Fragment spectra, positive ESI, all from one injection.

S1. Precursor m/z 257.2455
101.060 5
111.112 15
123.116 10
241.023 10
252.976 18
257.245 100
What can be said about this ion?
Ion formula probably C16H33O2+. This scan alone may not settle the call. Retention time: 3.1 min.

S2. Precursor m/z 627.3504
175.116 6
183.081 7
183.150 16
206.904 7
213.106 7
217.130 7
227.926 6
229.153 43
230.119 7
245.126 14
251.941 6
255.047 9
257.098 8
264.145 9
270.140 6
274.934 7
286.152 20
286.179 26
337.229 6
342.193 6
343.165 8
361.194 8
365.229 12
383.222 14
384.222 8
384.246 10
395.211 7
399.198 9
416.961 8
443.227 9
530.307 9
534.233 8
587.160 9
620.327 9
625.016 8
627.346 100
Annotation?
C32H47N6O7+; most likely C32H46N6O7 as [M+H]+. No structure assigned. Estimated probability 0.75. Retention time: 3.1 min.
Structure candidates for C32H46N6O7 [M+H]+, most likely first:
- Isoleucine, L-prolyl-phenylalanyl-prolylglycyl-prolyl-, CCC(C)C(NC(=O)C1CCCN1C(=O)CNC(=O)C1CCCN1C(=O)C(Cc1ccccc1)NC(=O)C1CCCN1)C(=O)O, p=38%
- other, p=62%
Annotated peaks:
- m/z 627.346 C32H47N6O7+ (precursor)
- m/z 384.222 C17H30N5O5+
- m/z 286.179 C18H24NO2+
- m/z 270.140 C7H20N5O6+
- m/z 230.119 C14H16NO2+
- m/z 229.153 C11H21N2O3+
- m/z 183.150 C10H19N2O+
- m/z 183.081 C13H11O+

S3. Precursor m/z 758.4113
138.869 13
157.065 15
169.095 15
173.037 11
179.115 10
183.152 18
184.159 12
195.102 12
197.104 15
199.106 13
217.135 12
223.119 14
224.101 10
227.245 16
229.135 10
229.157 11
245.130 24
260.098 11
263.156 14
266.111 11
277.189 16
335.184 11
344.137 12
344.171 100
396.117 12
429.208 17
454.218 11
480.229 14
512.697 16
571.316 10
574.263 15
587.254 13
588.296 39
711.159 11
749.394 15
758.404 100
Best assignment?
C37H56N7O10+; most likely C37H55N7O10 as [M+H]+. No structure assigned. This scan alone may not settle the call. Estimated probability 0.75. Retention time: 3.2 min.
Structure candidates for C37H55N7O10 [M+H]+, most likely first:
- CC(NC(=O)C(N)C(C)C)C(=O)N1CCCC1C(=O)NC(Cc1ccccc1)C(=O)N1CCCC1C(=O)NC(CCC(=O)O)C(=O)NC(C(=O)O)C(C)C (in silico), p=16%
- other, p=84%
Annotated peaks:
- m/z 758.404 C37H56N7O10+ (precursor)
- m/z 587.254 C30H39N2O10+
- m/z 263.156 C18H19N2+
- m/z 229.157 C16H21O+
- m/z 229.135 C14H17N2O+
- m/z 224.101 C10H14N3O3+
- m/z 217.135 C13H17N2O+
- m/z 199.106 C9H15N2O3+
- m/z 197.104 C8H13N4O2+
- m/z 195.102 C11H15O3+
- m/z 157.065 C11H9O+

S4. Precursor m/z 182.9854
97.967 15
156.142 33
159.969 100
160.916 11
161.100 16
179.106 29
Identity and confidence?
Reads as inorganic or metal-containing ion. Estimated probability 0.80. Retention time: 3.3 min.

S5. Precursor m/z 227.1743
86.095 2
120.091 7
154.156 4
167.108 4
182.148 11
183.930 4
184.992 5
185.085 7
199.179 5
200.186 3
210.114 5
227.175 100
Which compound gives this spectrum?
Ion formula C12H23N2O2+; adduct and structure open. This scan alone may not settle the call. Retention time: 3.4 min.

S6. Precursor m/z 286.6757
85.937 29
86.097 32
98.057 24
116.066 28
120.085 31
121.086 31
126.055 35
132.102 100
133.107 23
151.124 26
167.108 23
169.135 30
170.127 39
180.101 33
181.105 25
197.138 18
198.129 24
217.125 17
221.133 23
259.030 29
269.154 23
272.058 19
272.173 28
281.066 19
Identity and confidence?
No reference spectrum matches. No formula scored well. Fragments with one fitting formula: 86.097 C5H12N+. Retention time: 3.4 min.

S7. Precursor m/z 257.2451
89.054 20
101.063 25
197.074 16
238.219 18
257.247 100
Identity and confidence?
Ion formula probably C16H33O2+. This scan alone may not settle the call. Retention time: 3.4 min.

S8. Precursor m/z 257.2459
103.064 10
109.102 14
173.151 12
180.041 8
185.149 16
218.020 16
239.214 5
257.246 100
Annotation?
Ion formula C16H33O2+; adduct and structure open. This scan alone may not settle the call. Retention time: 3.5 min.

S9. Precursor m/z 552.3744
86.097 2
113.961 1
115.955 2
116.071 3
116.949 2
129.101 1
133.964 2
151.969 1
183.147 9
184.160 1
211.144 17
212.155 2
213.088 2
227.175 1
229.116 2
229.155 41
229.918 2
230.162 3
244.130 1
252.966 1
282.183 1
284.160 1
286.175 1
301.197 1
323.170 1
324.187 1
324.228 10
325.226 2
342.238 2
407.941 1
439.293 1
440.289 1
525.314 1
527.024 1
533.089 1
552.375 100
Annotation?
C28H50N5O6+; most likely C28H49N5O6 as [M+H]+. No structure assigned. Estimated probability 0.77. Retention time: 3.5 min.
Structure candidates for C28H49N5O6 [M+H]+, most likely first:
- CC(C)CC(N)C(=O)N1CCCC1C(=O)NC(CC(C)C)C(=O)N1CCCC1C(=O)NC(CC(C)C)C(=O)O, p=15%
- CCC(C)C(N)C(=O)N1CCCC1C(=O)NC(C(=O)N1CCCC1C(=O)NC(C(=O)O)C(C)CC)C(C)CC (in silico), p=3%
- other, p=82%
Annotated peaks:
- m/z 552.375 C28H50N5O6+ (precursor)
- m/z 324.228 C17H30N3O3+
- m/z 229.116 C10H17N2O4+
- m/z 211.144 C11H19N2O2+
- m/z 116.071 C5H10NO2+

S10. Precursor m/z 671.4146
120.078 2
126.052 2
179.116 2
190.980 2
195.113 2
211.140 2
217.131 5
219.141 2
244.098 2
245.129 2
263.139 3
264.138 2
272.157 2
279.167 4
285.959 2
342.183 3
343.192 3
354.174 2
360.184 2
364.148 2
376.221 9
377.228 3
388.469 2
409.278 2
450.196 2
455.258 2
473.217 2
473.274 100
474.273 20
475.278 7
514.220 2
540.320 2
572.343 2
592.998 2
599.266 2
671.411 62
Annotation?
Tentatively CC(C)CC(NC(=O)C(Cc1ccccc1)NC(=O)C1CCCN1C(=O)C1CCCN1C(=O)C(NC(=O)C(N)C(C)C)C(C)C)C(=O)O or a related isomer (C35H54N6O7, [M+H]+). Likely class: Polypeptides. Estimated probability 0.56. Retention time: 3.6 min.
Structure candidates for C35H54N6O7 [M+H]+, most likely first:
- CC(C)CC(NC(=O)C(Cc1ccccc1)NC(=O)C1CCCN1C(=O)C1CCCN1C(=O)C(NC(=O)C(N)C(C)C)C(C)C)C(=O)O, p=56%
- CCC(C)C(NC(=O)C(Cc1ccccc1)NC(=O)C1CCCN1C(=O)C1CCCN1C(=O)C(NC(=O)C(N)C(C)C)C(C)C)C(=O)O (in silico), p=5%
- other, p=39%
Annotated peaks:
- m/z 671.411 C35H55N6O7+ (precursor)
- m/z 474.273 C24H36N5O5+

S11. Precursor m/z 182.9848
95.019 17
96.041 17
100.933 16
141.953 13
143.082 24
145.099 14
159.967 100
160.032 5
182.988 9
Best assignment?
Reads as inorganic or metal-containing ion. This scan alone may not settle the call. Estimated probability 0.78. Retention time: 3.8 min.

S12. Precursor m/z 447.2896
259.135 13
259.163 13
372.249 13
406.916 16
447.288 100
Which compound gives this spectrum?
Ion formula probably C21H44NaO8+. This ion alone may not settle the call. Retention time: 4.1 min.

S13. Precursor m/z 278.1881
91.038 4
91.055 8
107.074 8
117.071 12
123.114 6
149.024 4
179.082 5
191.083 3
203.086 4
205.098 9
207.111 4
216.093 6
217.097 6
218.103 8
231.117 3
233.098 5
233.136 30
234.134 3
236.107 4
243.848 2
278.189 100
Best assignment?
Ion formula C20H24N+; adduct and structure open. Retention time: 4.2 min.

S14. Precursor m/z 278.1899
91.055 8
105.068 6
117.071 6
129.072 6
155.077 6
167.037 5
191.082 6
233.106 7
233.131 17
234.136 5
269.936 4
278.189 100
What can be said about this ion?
Ion formula C20H24N+; adduct and structure open. Retention time: 4.2 min.

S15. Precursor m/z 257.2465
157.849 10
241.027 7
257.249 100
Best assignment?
Ion formula probably C16H33O2+. This scan alone may not settle the call. Retention time: 4.2 min.

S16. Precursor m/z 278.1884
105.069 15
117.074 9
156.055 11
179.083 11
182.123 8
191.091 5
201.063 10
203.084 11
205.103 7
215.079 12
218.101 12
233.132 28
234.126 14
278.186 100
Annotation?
Ion formula C20H24N+; adduct and structure open. Retention time: 4.2 min.

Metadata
Sample origin: Staphylococcus aureus
Instrument: maXis
Sample: material: bacterial isolate extract; clinical group: atopic dermatitis; extract: ethyl acetate/methanol 50/50, SPE Oasis HLB
Data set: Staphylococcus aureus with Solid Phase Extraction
Tags: metabolomics, LC-MS
